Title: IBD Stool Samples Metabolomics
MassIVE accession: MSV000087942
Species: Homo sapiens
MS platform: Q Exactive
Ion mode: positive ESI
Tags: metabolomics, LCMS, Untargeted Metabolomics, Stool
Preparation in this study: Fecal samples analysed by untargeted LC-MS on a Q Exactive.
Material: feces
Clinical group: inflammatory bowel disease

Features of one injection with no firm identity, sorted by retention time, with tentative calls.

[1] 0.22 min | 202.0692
70.0655 15 (C4H8N+ (loss of C2H5NaO5)); 71.0607 5; 72.0811 10 (C4H10N+ (loss of C2H3NaO5)); 84.0446 3; 84.0810 7 (C5H10N+ (loss of CH3NaO5)); 84.9598 3; 88.0870 8; 100.0245 4; 114.0916 6; 115.0868 6; 116.0709 16 (C5H10NO2+ (loss of CH3NaO3)); 129.1026 4; 130.0353 11; 130.0867 3; 131.0194 3; 133.0975 5; 134.0192 8; 138.0554 3; 143.0318 100 (C4H8NaO4+ (loss of C2H5NO)); 144.0352 4; 150.0076 4; 156.0144 8; 158.1290 5; 172.1083 11; 174.0251 6; 179.9816 4; 185.1654 3; 202.0692 61 (C6H13NNaO5+ (precursor))
Call: Likely formula C6H13NO5 ([M+Na]+, ion C6H13NNaO5+). (p = 0.70).
Candidates for C6H13NO5 [M+Na]+, with the chance of each: Glucosamine, NC1C(O)OC(CO)C(O)C1O, p=0.11; 2-amino-3,4,5,6-tetrahydroxyhexanal, NC(C=O)C(O)C(O)C(O)CO, p=0.07; something else, p=0.82

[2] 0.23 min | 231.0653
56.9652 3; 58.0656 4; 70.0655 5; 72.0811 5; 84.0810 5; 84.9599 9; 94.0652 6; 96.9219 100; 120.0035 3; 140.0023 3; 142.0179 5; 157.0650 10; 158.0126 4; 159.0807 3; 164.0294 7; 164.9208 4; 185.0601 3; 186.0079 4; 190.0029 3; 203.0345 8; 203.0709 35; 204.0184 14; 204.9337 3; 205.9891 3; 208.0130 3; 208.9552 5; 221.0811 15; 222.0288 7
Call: Tentative composition C13H11O4+. The call may need more than this one scan. Much of the strong signal is not assigned to this ion.

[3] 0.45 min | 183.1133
72.9374 5; 84.0810 5 (C5H10N+ (loss of C4H5NO2)); 91.0543 3; 96.0444 3; 100.0758 3; 113.9639 42; 119.0494 11 (C8H7O+ (loss of CH8N2O)); 123.0443 19 (C7H7O2+ (loss of C2H8N2)); 123.0919 37 (C7H11N2+ (loss of C2H4O2)); 124.0760 7 (C7H10NO+ (loss of C2H5NO)); 126.0301 12; 131.9746 12; 136.0761 49 (C8H10NO+ (loss of CH5NO)); 137.0794 10; 137.1078 5 (C8H13N2+ (loss of CH2O2)); 138.0554 5 (C7H8NO2+ (loss of C2H7N)); 141.9589 9; 147.0444 8; 155.0566 14; 159.9693 7; 164.0708 12; 165.0549 18; 165.1025 100 (C9H13N2O+ (loss of H2O)); 166.0501 9; 166.0582 3; 166.0866 4 (C9H12NO2+ (loss of NH3)); 166.1058 10; 183.1133 99 (C9H15N2O2+ (precursor))
Call: Tentative composition C9H15N2O2+. This ion alone may not settle the call. (p = 0.51)

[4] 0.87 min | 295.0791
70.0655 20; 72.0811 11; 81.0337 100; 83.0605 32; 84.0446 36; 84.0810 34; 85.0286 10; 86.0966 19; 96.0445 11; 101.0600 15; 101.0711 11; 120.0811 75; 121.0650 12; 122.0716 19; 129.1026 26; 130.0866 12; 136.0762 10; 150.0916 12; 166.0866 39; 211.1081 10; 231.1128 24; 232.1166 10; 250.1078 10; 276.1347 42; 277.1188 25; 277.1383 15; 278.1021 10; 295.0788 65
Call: Low-mass fragments fit 136.0762 C8H10NO+, 130.0866 C6H12NO2+, 129.1026 C6H13N2O+, 122.0716 C6H8N3+, 121.0650 C8H9O+, 120.0811 C8H10N+, 101.0711 C4H9N2O+, 101.0600 C5H9O2+, 96.0445 C5H6NO+, 86.0966 C5H12N+, 85.0286 C4H5O2+, 84.0810 C5H10N+, 84.0446 C4H6NO+, 83.0605 C4H7N2+, 81.0337 C5H5O+, 72.0811 C4H10N+, 70.0655 C4H8N+. Often a marker: 120.0811 (phenylalanine immonium), 86.0966 (leucine or isoleucine immonium), 84.0810 (lysine or pipecolate immonium); isomers are possible. No confident formula. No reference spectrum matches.

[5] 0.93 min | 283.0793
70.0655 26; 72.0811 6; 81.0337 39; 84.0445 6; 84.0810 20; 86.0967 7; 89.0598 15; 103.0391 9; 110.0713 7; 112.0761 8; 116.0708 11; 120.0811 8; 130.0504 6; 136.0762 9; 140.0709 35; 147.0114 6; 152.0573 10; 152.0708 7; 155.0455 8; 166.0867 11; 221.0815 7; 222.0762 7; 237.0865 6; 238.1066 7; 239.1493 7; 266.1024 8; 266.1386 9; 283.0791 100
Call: Low-mass fragments fit 155.0455 C6H7N2O3+, 152.0708 C8H10NO2+, 140.0709 C7H10NO2+, 136.0762 C8H10NO+, 130.0504 C5H8NO3+, 120.0811 C8H10N+, 116.0708 C5H10NO2+, 112.0761 C6H10NO+, 110.0713 C5H8N3+, 103.0391 C4H7O3+, 89.0598 C4H9O2+, 84.0445 C4H6NO+, 81.0337 C5H5O+, 72.0811 C4H10N+, 70.0655 C4H8N+. Often a marker: 136.0762 (tyrosine immonium), 120.0811 (phenylalanine immonium), 110.0713 (histidine immonium); isomers are possible. No confident formula. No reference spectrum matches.

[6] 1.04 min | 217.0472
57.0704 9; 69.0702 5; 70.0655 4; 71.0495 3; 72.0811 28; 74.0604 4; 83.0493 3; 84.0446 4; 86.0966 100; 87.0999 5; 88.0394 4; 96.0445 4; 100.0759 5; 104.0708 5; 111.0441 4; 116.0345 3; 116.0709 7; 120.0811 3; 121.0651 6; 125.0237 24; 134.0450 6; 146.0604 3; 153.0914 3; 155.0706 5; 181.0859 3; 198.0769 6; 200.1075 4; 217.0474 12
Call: Low-mass fragments fit 125.0237 C6H5O3+, 121.0651 C8H9O+, 72.0811 C4H10N+, 57.0704 C4H9+. No confident formula. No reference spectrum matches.

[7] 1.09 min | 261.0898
56.0500 10 (C3H6N+); 61.0111 4; 72.0811 3; 81.0337 15 (C5H5O+ (loss of C5H12N2O3S)); 84.0446 53 (C4H6NO+ (loss of C6H11NO3S)); 84.0809 4 (C5H10N+ (loss of C5H7NO4S)); 85.0479 4; 86.0602 6 (C4H8NO+ (loss of C6H9NO3S)); 86.0966 100 (C5H12N+ (loss of C5H5NO4S)); 87.1000 6; 99.0442 7 (C5H7O2+ (loss of C5H10N2O2S)); 102.0552 4 (C4H8NO2+ (loss of C6H9NO2S)); 104.0529 13 (C4H10NS+ (loss of C6H7NO4)); 113.0600 8 (C6H9O2+ (loss of C4H8N2O2S)); 130.0503 16 (C5H8NO3+ (loss of C5H9NOS)); 132.1023 62 (C6H14NO2+ (loss of C4H3NO2S)); 133.0322 14 (C5H9O2S+ (loss of C5H8N2O2)); 133.1056 4; 150.0587 36 (C5H12NO2S+ (loss of C5H5NO2)); 167.0818 36 (C8H11N2O2+ (loss of C2H6O2S)); 197.1287 7 (C10H17N2O2+ (loss of O2S)); 198.1131 14 (C10H16NO3+ (loss of HNOS)); 202.1444 4; 213.0875 20 (C9H13N2O4+ (loss of CH4S)); 215.0849 3; 216.1020 4; 244.0983 5; 244.1183 11
Call: Tentative composition C10H17N2O4S+. This scan alone may not settle the call. (p = 0.73).
Candidates for C10H16N2O4S [M+H]+, with the chance of each: PyroGlu-Met, CSCCC(NC(=O)C1CCC(=O)N1)C(=O)O, p=0.10; something else, p=0.90

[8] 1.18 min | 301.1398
70.0655 19 (C4H8N+); 72.0812 8 (C4H10N+); 81.0338 20 (C5H5O+); 81.0701 9 (C6H9+); 84.0446 25 (C4H6NO+); 84.0810 10 (C5H10N+); 86.0966 100 (C5H12N+); 87.1000 5; 105.0700 10 (C8H9+ (loss of C5H12N2O6)); 109.0651 7 (C7H9O+ (loss of C6H12N2O5)); 126.0918 7 (C7H12NO+ (loss of C6H9NO5)); 127.0391 8 (C6H7O3+ (loss of C7H14N2O3)); 127.0757 8 (C7H11O2+ (loss of C6H10N2O4)); 129.0662 14 (C5H9N2O2+ (loss of C8H12O4)); 130.0503 21 (C5H8NO3+ (loss of C8H13NO3)); 137.0602 28 (C8H9O2+ (loss of C5H12N2O4)); 140.0711 6 (C7H10NO2+ (loss of C6H11NO4)); 141.1025 7 (C7H13N2O+ (loss of C6H8O5)); 147.0767 5 (C5H11N2O3+ (loss of C8H10O3)); 154.0866 8 (C8H12NO2+ (loss of C5H9NO4)); 155.0705 7 (C8H11O3+ (loss of C5H10N2O3)); 167.0566 14; 172.0970 19 (C8H14NO3+ (loss of C5H7NO3)); 189.1239 11 (C8H17N2O3+ (loss of C5H4O3)); 199.1811 30; 227.1755 9; 238.1078 6 (C12H16NO4+ (loss of CH5NO2)); 266.0662 5
Call: Tentative composition C13H21N2O6+. This ion alone may not settle the call. (p = 0.64)
